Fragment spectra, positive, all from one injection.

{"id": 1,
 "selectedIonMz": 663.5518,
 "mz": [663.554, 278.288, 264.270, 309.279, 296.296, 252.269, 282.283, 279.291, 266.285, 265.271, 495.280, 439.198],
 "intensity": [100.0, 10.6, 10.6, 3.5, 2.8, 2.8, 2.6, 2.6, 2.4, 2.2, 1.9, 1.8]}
Formula candidates: C36H75N2O8+ 0.11. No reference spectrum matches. Eluted at 10.0 min.

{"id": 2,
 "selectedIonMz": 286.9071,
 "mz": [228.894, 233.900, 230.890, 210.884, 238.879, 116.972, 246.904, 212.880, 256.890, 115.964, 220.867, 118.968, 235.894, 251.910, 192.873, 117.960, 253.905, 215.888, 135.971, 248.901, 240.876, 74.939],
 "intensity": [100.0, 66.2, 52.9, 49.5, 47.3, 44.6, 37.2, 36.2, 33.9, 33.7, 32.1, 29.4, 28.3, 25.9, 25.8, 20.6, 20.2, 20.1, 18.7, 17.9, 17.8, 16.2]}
Reads as inorganic or metal-containing ion. Eluted at 10.5 min.

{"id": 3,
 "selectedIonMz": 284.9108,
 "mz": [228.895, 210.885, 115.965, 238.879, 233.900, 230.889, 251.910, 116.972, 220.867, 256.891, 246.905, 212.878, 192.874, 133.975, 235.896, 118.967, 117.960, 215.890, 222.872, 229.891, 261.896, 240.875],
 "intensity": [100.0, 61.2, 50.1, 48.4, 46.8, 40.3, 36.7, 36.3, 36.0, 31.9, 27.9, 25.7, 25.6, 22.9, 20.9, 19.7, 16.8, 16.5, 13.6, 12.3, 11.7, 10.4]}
Reads as inorganic or metal-containing ion. Eluted at 10.8 min.

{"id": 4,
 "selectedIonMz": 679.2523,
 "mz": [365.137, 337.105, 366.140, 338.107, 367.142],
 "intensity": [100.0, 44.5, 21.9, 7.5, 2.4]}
Formula candidates: C40H39O10+ 0.18. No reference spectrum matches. Eluted at 10.2 min.

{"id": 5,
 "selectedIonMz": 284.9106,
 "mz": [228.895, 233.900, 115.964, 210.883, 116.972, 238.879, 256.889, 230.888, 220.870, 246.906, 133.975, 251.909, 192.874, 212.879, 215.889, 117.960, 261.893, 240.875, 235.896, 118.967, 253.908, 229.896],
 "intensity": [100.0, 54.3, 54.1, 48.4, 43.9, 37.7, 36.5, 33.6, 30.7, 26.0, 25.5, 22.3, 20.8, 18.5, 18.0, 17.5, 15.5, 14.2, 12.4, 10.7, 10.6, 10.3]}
Reads as inorganic or metal-containing ion. Eluted at 11.1 min.

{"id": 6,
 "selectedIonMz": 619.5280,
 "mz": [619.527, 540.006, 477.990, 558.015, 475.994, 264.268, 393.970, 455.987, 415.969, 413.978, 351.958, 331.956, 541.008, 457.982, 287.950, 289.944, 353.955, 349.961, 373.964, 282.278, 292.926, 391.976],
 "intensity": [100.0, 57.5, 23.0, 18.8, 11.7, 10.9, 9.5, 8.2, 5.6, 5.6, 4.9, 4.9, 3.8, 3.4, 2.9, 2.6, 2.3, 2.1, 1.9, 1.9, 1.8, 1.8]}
Best ion formula, uncertain: C39H71O5+. Some main peaks are unassigned, so the spectrum may be mixed. Eluted at 10.4 min.

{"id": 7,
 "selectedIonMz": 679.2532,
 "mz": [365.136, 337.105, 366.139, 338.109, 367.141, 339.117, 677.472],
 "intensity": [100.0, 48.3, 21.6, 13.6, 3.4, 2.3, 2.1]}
Formula candidates: C40H39O10+ 0.12. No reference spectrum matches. Eluted at 10.7 min.

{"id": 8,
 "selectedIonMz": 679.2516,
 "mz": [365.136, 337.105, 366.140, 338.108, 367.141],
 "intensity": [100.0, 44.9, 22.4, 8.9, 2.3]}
Formula candidates: C40H39O10+ 0.14. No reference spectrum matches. Eluted at 10.7 min.

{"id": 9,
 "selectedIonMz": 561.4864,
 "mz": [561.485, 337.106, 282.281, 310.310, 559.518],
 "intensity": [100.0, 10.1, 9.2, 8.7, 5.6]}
Best ion formula, uncertain: C36H65O4+. This scan alone may not settle the call. Eluted at 9.9 min.

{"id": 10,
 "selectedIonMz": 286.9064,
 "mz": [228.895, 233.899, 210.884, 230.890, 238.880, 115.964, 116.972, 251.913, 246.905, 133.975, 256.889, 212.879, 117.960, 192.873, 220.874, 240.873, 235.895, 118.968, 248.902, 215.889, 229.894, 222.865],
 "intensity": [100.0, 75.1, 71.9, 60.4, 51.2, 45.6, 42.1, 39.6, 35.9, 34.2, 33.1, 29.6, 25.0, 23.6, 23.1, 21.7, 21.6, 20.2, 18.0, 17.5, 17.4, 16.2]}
Reads as inorganic or metal-containing ion. Eluted at 10.7 min.

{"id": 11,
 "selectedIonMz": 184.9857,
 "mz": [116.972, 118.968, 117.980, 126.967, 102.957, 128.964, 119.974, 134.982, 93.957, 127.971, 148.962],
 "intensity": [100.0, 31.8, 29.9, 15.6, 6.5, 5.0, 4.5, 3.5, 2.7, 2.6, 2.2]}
Reads as inorganic or metal-containing ion. Eluted at 11.0 min.

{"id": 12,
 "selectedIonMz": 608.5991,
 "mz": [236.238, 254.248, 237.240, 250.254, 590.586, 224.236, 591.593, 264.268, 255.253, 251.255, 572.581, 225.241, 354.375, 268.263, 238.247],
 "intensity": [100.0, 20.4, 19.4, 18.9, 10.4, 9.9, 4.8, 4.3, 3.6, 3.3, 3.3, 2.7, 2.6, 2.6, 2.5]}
Tentatively the lipid Cer 39:1;O2 (C39H77NO3, [M+H]+). Eluted at 10.9 min.
Assigned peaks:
- 224.236 = C15H30N+
- 236.238 = C16H30N+
- 250.254 = C17H32N+
- 254.248 = C16H32NO+
- 264.268 = C18H34N+
- 590.586 = C39H76NO2+ (H2O lost)

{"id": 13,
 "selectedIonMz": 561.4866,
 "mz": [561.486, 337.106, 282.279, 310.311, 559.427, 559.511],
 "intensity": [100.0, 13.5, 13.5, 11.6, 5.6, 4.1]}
Best ion formula, uncertain: C36H65O4+. This scan alone may not settle the call. Eluted at 9.8 min.

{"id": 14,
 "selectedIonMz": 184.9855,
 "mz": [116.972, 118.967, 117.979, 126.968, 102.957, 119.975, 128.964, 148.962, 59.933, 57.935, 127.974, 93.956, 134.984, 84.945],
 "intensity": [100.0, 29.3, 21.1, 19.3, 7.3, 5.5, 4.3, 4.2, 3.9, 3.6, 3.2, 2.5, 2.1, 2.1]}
Reads as inorganic or metal-containing ion. Eluted at 10.9 min.

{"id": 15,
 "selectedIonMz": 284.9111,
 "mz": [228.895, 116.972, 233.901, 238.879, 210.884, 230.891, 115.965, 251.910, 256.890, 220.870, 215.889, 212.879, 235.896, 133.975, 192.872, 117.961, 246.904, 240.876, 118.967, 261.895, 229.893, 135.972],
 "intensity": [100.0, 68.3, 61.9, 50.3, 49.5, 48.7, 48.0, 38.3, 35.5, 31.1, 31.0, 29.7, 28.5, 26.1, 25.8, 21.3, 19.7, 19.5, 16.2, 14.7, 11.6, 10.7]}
Reads as inorganic or metal-containing ion. Eluted at 11.3 min.

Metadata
Sample origin: Homo sapiens
MS platform: maXis
Preparation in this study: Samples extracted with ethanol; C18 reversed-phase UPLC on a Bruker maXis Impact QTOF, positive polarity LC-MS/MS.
Material: feces
Method: C18 RP-UPLC maXis Impact positive mode
Clinical group: healthy late preterm infant
Accession: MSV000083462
